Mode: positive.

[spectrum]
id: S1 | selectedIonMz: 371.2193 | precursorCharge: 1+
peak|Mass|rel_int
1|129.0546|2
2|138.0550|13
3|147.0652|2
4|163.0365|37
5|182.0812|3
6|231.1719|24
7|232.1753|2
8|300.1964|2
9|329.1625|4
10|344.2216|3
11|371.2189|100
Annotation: C21H32NaO4+; most likely C21H32O4 as [M+Na]+. No structure assigned. A better scan would help confirm this. Retention time: 5.5 min.

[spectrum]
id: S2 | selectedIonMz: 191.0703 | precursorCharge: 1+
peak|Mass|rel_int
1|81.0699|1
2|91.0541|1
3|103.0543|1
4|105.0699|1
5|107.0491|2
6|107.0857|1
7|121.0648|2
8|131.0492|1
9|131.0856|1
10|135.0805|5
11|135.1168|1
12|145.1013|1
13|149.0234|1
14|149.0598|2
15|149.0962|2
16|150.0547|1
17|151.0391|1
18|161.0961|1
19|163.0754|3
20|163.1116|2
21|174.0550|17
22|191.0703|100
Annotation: Probably not a sample metabolite as such: calcium adduct ion, CaC5H15N2O3+. Retention time: 5.5 min.

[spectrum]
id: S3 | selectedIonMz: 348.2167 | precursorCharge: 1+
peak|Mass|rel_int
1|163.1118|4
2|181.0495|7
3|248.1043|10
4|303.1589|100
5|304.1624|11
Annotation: Losses from the precursor: C2H7N to 303.1589. Fragment formulas: 303.1589 C18H23O4+, 181.0495 C9H9O4+, 163.1118 C11H15O+. Tentative composition C20H30NO4+. Retention time: 5.5 min.

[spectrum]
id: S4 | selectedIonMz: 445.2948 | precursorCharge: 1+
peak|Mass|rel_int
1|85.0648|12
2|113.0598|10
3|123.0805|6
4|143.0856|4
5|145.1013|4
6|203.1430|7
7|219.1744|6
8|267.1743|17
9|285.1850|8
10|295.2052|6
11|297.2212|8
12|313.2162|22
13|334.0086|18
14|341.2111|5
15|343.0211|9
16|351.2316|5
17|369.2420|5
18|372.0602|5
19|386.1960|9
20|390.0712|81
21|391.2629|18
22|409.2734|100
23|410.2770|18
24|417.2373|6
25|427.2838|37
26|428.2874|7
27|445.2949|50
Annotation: Losses from the precursor: H2O to 427.2838, 2 H2O to 409.2734, 3 H2O to 391.2629. C27H41O5+; most likely C27H40O5 as [M+H]+. No structure assigned. Retention time: 5.6 min.

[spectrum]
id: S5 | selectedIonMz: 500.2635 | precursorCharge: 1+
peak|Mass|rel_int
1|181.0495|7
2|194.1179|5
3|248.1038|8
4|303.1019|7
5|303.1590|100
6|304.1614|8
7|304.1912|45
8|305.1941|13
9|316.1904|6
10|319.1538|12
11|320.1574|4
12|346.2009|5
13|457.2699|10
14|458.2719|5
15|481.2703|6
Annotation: Tentative composition C26H39NNaO7+. A better scan would help confirm this. Retention time: 5.6 min.

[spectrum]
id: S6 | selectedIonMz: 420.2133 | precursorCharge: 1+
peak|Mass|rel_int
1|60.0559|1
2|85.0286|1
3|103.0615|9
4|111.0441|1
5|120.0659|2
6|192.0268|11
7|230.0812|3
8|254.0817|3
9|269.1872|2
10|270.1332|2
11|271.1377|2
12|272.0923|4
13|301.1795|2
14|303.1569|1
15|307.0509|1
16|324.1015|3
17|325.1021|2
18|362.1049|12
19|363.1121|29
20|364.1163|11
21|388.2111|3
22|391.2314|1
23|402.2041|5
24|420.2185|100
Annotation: Tentative composition C24H31NNaO4+. A better scan would help confirm this. Retention time: 5.6 min.

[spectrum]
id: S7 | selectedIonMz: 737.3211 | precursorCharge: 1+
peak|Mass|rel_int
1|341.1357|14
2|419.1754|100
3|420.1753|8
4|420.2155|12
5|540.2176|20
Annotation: Candidate ion formulas, none certain: C38H49N4O9S+, score 0.11. Retention time: 5.6 min.

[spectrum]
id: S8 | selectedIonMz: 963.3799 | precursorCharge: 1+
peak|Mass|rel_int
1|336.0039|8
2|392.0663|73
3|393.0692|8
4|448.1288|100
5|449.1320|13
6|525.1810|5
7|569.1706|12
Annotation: Tentative composition C52H60NaO16+. This ion alone may not settle the call. Retention time: 5.7 min.

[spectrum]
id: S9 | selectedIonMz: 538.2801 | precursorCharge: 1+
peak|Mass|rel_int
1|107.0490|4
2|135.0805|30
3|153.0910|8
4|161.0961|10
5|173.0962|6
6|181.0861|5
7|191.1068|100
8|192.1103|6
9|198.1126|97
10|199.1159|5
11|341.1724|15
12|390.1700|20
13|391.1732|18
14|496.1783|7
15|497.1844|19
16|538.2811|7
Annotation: By mass alone: 153.0910 C9H13O2+, 135.0805 C9H11O+. Candidate ion formulas, none certain: C26H45NNaO7S+, score 0.09. Retention time: 5.7 min.

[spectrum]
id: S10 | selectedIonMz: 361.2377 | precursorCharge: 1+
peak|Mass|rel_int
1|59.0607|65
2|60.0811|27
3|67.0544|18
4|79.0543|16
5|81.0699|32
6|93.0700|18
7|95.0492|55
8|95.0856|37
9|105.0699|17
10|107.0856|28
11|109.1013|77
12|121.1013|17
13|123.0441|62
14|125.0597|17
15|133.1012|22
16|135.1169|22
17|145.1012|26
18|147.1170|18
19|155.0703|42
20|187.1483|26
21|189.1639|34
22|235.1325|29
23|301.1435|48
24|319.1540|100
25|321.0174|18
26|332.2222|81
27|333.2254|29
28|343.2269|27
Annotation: Losses from the precursor: H2O to 343.2269. C22H33O4+; most likely C22H32O4 as [M+H]+. No structure assigned. A better scan would help confirm this. Retention time: 5.7 min.

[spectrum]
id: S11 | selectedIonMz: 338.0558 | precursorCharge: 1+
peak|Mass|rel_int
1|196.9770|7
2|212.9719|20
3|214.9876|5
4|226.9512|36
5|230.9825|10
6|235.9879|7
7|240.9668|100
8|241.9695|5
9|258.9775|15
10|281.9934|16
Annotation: Reads as inorganic or metal-containing ion. Retention time: 5.7 min.

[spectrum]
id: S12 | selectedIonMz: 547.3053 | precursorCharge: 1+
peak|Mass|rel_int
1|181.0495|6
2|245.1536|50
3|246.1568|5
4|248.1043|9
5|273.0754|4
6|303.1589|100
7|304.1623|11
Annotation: Tentative composition C34H43O6+. This ion alone may not settle the call. Retention time: 5.7 min.

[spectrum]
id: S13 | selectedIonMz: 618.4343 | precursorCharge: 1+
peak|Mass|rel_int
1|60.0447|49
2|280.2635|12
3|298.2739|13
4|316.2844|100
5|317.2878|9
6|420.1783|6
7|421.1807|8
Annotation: By mass alone: 60.0447 C2H6NO+. Candidate ion formulas, none certain: C34H61NNaO7+, score 0.18. Retention time: 5.7 min.

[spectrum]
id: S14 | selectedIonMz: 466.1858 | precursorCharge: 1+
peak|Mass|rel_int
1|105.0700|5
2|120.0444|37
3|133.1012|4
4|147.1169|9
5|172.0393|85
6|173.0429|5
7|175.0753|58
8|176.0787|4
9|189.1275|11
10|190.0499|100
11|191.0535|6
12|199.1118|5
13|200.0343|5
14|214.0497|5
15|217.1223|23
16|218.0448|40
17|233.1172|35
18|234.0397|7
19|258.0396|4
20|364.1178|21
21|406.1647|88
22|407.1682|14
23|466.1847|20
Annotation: Losses from the precursor: C2H4O2 to 406.1647. C26H28NO7+; most likely C26H27NO7 as [M+H]+. No structure assigned. Retention time: 5.7 min.

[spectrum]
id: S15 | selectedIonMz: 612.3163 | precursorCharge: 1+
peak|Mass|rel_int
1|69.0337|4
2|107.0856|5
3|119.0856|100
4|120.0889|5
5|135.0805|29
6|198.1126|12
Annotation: Tentative composition C34H46NO9+. This ion alone may not settle the call. Retention time: 5.8 min.

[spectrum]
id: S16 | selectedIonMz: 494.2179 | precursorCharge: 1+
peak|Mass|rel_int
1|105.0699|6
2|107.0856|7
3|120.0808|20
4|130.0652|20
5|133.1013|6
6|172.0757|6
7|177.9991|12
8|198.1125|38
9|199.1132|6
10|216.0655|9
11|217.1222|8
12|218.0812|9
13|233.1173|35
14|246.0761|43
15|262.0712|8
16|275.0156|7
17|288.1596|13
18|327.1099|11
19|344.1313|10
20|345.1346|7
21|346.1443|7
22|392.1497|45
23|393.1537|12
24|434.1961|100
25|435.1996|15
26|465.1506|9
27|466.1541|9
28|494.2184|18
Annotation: Losses from the precursor: C2H4O2 to 434.1961. Assigned ions: 434.1961 C26H28NO5+, 392.1497 C23H22NO5+, 246.0761 C13H12NO4+, 233.1173 C14H17O3+, 198.1125 C10H16NO3+, 130.0652 C9H8N+. Tentative composition C28H32NO7+. Retention time: 5.8 min.

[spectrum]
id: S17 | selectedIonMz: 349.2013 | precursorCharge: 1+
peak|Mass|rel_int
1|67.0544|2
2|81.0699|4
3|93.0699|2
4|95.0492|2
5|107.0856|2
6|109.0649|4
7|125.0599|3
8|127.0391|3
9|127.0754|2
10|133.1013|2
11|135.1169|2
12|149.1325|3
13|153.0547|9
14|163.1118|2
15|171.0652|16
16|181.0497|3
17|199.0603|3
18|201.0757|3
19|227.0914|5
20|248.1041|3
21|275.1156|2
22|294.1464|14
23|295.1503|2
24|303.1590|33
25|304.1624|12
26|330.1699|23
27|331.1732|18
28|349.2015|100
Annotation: Losses from the precursor: C2H6O to 303.1590. Assigned ions: 303.1590 C18H23O4+, 171.0652 C8H11O4+. C20H29O5+; most likely C20H28O5 as [M+H]+. No structure assigned. Retention time: 5.8 min.

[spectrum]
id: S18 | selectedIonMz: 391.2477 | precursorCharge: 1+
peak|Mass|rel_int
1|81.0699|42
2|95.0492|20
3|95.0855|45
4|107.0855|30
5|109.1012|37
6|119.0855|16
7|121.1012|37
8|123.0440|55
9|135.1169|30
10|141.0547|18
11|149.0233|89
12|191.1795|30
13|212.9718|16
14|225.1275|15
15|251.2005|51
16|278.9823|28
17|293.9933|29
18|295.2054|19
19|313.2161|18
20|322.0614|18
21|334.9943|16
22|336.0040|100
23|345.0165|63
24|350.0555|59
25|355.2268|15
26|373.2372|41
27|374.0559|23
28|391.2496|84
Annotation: Losses from the precursor: H2O to 373.2372, 2 H2O to 355.2268. C23H35O5+; most likely C23H34O5 as [M+H]+. No structure assigned. Class: Prenol lipids. A better scan would help confirm this. Retention time: 5.8 min.

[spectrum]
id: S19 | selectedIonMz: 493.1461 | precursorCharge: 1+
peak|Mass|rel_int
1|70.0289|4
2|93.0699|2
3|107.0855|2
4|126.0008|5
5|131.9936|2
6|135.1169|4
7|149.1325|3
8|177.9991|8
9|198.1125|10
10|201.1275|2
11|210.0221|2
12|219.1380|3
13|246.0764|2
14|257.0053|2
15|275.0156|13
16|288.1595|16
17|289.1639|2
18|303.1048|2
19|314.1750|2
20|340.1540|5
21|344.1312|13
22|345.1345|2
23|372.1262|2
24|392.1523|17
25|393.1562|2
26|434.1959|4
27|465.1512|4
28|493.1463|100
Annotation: Losses from the precursor: CO to 465.1512. Tentative composition C25H26NaO9+. This ion alone may not settle the call. Retention time: 5.8 min.

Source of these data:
Organism: Alternaria
Instrument: Q Exactive
Study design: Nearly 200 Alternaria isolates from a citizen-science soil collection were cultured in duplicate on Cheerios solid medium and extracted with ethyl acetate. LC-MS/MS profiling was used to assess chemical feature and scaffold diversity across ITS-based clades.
Extract: ethyl acetate
Time: 3 weeks
Material: fungal culture extract
Method: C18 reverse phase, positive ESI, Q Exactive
Dataset: Chemical and Genetic Fungal Diversity
Tags: LCMS, ALTERNARIA
MassIVE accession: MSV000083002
